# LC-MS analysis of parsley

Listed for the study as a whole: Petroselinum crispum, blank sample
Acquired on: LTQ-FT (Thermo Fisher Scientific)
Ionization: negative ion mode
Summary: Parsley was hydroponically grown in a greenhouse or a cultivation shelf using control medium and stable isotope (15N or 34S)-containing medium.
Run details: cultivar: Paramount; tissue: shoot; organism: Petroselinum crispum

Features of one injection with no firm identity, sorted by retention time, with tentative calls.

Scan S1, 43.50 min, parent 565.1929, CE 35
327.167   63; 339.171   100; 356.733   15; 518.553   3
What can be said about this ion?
Tentative composition C27H33O13-. A better scan would help confirm this. Some main peaks are unassigned, so the spectrum may be mixed.

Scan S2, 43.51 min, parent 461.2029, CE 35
148.997   9; 161.070   8; 191.095   5; 233.114   8;
235.046   28 "C8H11O8-"; 293.104   17; 329.214   39; 367.141   100 "C18H23O8- loss of C3H10O3";
443.197   3
Best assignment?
The ion is C21H33O11-. A better scan would help confirm this. Estimated probability 0.93.

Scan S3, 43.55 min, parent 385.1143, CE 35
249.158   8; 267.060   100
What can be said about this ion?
Tentative composition C17H21O10-. This ion alone may not settle the call. Some main peaks are unassigned, so the spectrum may be mixed.

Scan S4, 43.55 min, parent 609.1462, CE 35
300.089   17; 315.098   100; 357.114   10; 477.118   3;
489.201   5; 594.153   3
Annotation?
Tentative composition C27H29O16-. A better scan would help confirm this. Some main peaks are unassigned, so the spectrum may be mixed.

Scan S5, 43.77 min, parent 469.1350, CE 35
161.023   5; 163.014   2; 305.264   2; 325.071   100 "C18H13O6-";
367.138   10; 425.197   3
Which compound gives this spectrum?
C21H25O12-; most likely C21H26O12 as [M-H]-. No structure assigned. A better scan would help confirm this. Estimated probability 0.92.

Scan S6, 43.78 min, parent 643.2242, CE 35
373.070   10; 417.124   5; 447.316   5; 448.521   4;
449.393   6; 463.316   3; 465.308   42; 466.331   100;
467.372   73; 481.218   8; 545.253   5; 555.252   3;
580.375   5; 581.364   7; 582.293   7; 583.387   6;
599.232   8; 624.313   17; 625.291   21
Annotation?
Tentative composition C29H39O16-. Some main peaks are unassigned, so the spectrum may be mixed.

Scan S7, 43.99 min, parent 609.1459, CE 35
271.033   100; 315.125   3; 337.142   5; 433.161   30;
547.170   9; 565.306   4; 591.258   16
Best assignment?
The ion is C27H29O16-. A better scan would help confirm this.

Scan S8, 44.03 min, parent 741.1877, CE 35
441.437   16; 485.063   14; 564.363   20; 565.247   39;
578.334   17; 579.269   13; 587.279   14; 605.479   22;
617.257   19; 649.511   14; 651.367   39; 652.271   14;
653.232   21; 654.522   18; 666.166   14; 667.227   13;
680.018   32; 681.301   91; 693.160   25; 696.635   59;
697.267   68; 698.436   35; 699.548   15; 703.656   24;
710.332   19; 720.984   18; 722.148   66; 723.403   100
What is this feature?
Tentative composition C32H37O20-. A better scan would help confirm this. Some main peaks are unassigned, so the spectrum may be mixed.

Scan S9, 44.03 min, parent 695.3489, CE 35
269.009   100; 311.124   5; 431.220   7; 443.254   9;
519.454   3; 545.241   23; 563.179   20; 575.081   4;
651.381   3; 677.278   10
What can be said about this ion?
Tentative formulas, best first: C40H50F3N2O3S- (73% of fragment height). The spectrum may be mixed.

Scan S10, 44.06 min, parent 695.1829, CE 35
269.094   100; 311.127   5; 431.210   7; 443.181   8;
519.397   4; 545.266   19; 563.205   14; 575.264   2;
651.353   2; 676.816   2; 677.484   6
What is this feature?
Tentative composition C31H35O18-. This ion alone may not settle the call. Some main peaks are unassigned, so the spectrum may be mixed.

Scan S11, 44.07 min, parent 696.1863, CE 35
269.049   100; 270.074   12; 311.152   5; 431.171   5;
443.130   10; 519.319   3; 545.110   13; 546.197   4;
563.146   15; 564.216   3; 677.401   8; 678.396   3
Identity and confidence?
Tentative composition C31H35O18-. What was isolated is the M+1 isotope of that ion.

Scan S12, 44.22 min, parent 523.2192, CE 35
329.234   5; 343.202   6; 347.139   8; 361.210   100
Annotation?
Tentative formulas, best first: C27H31N4O7- (83% of fragment height).

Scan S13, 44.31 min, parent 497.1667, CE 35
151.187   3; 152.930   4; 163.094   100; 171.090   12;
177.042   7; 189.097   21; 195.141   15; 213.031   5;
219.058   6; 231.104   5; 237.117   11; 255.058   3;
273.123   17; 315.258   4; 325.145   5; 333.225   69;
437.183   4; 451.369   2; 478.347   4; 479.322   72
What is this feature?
The ion is C23H29O12-. A better scan would help confirm this. Some main peaks are unassigned, so the spectrum may be mixed.

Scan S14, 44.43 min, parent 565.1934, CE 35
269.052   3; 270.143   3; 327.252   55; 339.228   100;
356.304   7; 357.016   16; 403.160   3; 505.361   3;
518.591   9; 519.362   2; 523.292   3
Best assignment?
Tentative composition C27H33O13-. A better scan would help confirm this. Some main peaks are unassigned, so the spectrum may be mixed.

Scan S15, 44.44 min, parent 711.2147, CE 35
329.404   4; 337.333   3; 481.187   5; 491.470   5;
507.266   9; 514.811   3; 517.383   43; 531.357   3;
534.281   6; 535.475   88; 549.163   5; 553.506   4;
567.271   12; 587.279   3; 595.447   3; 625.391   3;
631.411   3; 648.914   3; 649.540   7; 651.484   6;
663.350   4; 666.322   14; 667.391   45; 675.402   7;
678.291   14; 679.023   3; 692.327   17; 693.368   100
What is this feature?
Tentative composition C32H39O18-. Some main peaks are unassigned, so the spectrum may be mixed.
